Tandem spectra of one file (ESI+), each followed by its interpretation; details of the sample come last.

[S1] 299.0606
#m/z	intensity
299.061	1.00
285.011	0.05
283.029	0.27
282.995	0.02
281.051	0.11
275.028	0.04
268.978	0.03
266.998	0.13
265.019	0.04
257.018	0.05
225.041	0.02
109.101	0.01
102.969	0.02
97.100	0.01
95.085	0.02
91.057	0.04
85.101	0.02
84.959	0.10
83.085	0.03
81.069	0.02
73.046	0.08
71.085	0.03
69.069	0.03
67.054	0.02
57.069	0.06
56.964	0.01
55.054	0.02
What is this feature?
By mass alone: 95.085 C7H11+, 85.101 C6H13+, 83.085 C6H11+, 81.069 C6H9+, 71.085 C5H11+, 69.069 C5H9+, 67.054 C5H7+, 57.069 C4H9+, 55.054 C4H7+. Formula: undetermined. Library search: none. RT = 252 s

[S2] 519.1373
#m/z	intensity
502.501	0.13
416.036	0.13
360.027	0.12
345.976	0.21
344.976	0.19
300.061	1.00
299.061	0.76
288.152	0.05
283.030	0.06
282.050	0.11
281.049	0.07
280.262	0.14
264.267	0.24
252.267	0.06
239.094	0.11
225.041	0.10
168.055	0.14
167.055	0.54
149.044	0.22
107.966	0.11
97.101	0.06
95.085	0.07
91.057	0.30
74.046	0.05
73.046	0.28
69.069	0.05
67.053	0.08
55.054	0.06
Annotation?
Likely siloxane background ion. A better scan would help confirm this. RT = 252 s

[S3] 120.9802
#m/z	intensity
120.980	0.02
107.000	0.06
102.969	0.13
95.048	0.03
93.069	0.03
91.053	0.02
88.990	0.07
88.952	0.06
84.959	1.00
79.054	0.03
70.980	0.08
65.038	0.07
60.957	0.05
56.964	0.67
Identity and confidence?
Probably not a sample metabolite as such: calcium adduct ion, CaCH5O4+. RT = 254 s

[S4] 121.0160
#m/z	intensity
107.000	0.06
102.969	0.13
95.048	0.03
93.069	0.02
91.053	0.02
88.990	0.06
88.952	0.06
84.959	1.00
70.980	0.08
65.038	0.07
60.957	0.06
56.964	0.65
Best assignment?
Probably not a sample metabolite as such: calcium adduct ion, CaC2H9O3+. RT = 250 s

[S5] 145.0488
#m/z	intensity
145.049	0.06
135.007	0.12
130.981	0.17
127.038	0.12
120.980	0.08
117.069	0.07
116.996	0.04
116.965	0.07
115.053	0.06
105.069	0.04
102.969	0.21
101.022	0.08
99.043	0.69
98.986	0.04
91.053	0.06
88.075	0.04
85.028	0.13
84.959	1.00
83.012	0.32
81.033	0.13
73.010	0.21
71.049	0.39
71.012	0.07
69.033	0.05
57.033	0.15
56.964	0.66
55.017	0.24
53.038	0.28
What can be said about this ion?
The ion is C6H9O4+. RT = 253 s.
Annotated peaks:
- 145.049 C6H9O4+ precursor
- 127.038 C6H7O3+ loss of H2O
- 101.022 C4H5O3+ loss of C2H4O
- 99.043 C5H7O2+ loss of CH2O2
- 85.028 C4H5O2+ loss of C2H4O2
- 83.012 C4H3O2+ loss of C2H6O2
- 81.033 C5H5O+ loss of CH2O2 + H2O
- 71.049 C4H7O+ loss of C2H2O3
- 71.012 C3H3O2+ loss of C3H6O2
- 69.033 C4H5O+ loss of C2H4O3
- 57.033 C3H5O+ loss of C3H4O3
- 55.017 C3H3O+ loss of C3H6O3
- 53.038 C4H5+ loss of C2H4O4

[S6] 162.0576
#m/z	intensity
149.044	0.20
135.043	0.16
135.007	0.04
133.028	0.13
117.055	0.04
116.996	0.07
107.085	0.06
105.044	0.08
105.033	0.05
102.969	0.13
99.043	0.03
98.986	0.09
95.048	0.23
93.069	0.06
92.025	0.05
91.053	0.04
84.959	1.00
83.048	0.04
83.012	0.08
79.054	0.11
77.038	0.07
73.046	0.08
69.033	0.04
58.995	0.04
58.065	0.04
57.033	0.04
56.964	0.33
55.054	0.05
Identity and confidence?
The ion is C6H12NO2S+. A better scan would help confirm this. Much of the strong signal is not assigned to this ion. RT = 250 s

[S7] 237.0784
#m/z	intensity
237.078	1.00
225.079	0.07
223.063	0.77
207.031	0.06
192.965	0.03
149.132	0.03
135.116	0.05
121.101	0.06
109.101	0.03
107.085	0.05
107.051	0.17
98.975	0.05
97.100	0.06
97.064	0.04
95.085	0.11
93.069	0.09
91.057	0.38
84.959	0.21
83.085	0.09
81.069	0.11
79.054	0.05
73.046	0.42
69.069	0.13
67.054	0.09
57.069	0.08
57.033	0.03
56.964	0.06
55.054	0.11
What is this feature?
Likely siloxane background ion. RT = 251 s

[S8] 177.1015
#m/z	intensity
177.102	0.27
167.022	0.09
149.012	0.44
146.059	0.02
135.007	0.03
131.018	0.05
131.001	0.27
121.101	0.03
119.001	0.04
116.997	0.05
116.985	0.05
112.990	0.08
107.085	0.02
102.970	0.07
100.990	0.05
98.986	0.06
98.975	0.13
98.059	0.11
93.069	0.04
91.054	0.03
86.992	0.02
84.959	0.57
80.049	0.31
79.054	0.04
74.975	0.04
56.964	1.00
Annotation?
The ion is C10H13N2O+. Much of the strong signal is not assigned to this ion. RT = 254 s

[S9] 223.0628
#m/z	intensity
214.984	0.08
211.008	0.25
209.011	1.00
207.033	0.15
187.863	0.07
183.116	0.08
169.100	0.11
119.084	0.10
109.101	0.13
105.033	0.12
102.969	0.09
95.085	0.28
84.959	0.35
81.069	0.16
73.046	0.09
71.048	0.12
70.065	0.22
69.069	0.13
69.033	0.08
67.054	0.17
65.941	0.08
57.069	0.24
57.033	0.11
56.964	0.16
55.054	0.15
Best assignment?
By mass alone: 119.084 C9H11+, 95.085 C7H11+, 81.069 C6H9+, 71.048 C4H7O+, 70.065 C4H8N+, 69.069 C5H9+, 69.033 C4H5O+, 67.054 C5H7+, 57.069 C4H9+, 57.033 C3H5O+, 55.054 C4H7+. Commonly read as 70.065 (proline immonium), though other structures fit. Formula: undetermined. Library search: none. RT = 251 s

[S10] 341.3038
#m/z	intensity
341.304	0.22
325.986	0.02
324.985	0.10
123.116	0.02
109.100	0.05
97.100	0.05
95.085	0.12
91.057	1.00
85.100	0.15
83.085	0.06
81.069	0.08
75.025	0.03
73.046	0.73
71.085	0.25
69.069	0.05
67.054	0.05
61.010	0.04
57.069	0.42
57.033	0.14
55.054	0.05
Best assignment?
The ion is C21H41O3+. A better scan would help confirm this. Much of the strong signal is not assigned to this ion. RT = 251 s

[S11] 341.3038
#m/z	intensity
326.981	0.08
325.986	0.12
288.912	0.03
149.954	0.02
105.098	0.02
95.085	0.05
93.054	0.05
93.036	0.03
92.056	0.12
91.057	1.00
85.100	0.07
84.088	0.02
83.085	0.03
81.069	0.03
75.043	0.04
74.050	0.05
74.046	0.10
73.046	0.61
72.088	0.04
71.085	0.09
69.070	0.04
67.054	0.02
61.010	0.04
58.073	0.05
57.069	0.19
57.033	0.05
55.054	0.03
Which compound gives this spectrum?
The ion is C21H41O3+. A better scan would help confirm this. Much of the strong signal is not assigned to this ion. RT = 251 s

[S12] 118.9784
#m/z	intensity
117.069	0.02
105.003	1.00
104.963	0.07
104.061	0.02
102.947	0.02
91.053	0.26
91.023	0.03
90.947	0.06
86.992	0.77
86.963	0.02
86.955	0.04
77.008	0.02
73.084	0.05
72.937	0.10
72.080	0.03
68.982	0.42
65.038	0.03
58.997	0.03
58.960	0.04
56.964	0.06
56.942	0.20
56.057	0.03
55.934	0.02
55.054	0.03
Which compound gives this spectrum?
Probably not a sample metabolite as such: iron adduct ion, FeC2H7O2+. RT = 251 s

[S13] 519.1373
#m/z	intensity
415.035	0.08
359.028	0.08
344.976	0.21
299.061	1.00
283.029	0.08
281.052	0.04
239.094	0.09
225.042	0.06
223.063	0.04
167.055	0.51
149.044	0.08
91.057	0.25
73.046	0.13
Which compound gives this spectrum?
Likely siloxane background ion. RT = 252 s

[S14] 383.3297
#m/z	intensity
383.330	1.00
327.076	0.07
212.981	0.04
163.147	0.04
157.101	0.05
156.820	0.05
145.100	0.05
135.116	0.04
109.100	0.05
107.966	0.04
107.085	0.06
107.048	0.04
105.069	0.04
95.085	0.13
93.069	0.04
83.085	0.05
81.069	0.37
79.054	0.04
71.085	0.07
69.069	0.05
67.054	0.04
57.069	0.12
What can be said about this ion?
[M+H]+ of C27H42O; a weak lead is 3,5-cholestadien-7-one, CC(C)CCCC(C)C1CCC2C3C(=O)C=C4C=CCCC4(C)C3CCC12C or something close to it. Likely class: Steroids and steroid derivatives. RT = 251 s.
Structure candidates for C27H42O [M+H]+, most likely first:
- 3,5-cholestadien-7-one, CC(C)CCCC(C)C1CCC2C3C(=O)C=C4C=CCCC4(C)C3CCC12C, p=41%
- CC(C)CCCC(C)C1CCC2C3=CC=C4CC(=O)CCC4(C)C3CCC21C, p=20%
- CC(C)CCCC(C)C1CCC2C3=CC(=O)C4CC=CCC4(C)C3CCC21C, p=6%
- none of these, p=33%
Annotated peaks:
- 383.330 C27H43O+ precursor
- 163.147 C12H19+
- 157.101 C12H13+
- 145.100 C11H13+
- 135.116 C10H15+
- 109.100 C8H13+
- 107.085 C8H11+
- 107.048 C7H7O+
- 105.069 C8H9+
- 95.085 C7H11+
- 93.069 C7H9+
- 83.085 C6H11+
- 81.069 C6H9+
- 79.054 C6H7+
- 71.085 C5H11+
- 69.069 C5H9+
- 67.054 C5H7+
- 57.069 C4H9+

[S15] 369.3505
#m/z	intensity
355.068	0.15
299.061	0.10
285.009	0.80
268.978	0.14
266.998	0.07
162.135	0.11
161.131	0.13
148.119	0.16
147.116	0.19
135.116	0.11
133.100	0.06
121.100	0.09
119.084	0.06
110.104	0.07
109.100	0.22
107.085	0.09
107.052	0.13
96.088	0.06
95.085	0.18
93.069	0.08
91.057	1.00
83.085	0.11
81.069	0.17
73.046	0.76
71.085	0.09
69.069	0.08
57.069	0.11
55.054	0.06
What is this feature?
The ion is C27H45+. A better scan would help confirm this. Much of the strong signal is not assigned to this ion. RT = 253 s

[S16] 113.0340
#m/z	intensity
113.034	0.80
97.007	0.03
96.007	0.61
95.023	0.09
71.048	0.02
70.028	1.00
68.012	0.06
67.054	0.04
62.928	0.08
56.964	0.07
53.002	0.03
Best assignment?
[M+H]+ of C4H4N2O2; best candidate, uncertain: Uracil, O=c1cc[nH]c(=O)[nH]1. Likely class: Diazines. RT = 253 s.
Structure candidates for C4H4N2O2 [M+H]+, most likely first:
- Uracil, O=c1cc[nH]c(=O)[nH]1, p=61%
- none of these, p=39%
Annotated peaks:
- 113.034 C4H5N2O2+ precursor
- 96.007 C4H2NO2+ loss of NH3
- 95.023 C4H3N2O+ loss of H2O
- 70.028 C3H4NO+ loss of HNCO
- 68.012 C3H2NO+ loss of CH3NO

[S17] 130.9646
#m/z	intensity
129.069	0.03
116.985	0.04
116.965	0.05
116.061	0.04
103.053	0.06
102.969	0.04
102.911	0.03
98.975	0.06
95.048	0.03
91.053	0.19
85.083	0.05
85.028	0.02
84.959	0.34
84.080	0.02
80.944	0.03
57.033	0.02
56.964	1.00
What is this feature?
Probably not a sample metabolite as such: calcium adduct ion, CaC2H3O4+. RT = 252 s

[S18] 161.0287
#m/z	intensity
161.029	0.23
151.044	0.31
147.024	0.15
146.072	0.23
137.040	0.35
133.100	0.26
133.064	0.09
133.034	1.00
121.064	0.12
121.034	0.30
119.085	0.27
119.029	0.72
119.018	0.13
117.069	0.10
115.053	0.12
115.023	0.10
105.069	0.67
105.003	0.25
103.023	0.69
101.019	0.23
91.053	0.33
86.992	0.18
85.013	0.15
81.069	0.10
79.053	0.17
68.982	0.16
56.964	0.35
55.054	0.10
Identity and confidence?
Neutral losses: CO to 133.034, C2H2O to 119.018. By mass alone: 115.053 C9H7+. Formula: undetermined. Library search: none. RT = 249 s

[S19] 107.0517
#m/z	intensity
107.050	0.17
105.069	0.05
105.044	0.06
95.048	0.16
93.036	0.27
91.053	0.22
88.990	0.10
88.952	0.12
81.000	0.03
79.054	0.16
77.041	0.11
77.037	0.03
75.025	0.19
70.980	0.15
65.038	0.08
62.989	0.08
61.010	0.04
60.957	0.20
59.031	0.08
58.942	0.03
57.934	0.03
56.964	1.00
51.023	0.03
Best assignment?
Best ion formula, uncertain: C4H11OS+. The call may need more than this one scan. Much of the strong signal is not assigned to this ion. RT = 252 s

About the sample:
Organism or sample type: Homo sapiens
Instrument: Orbitrap Fusion Lumos
Extract: cold ethanol protein precipitation
Group: suite 2 material B
Method: C18 HSS T3, positive mode
Material: plasma (NIST RM 8231 suite)
Study: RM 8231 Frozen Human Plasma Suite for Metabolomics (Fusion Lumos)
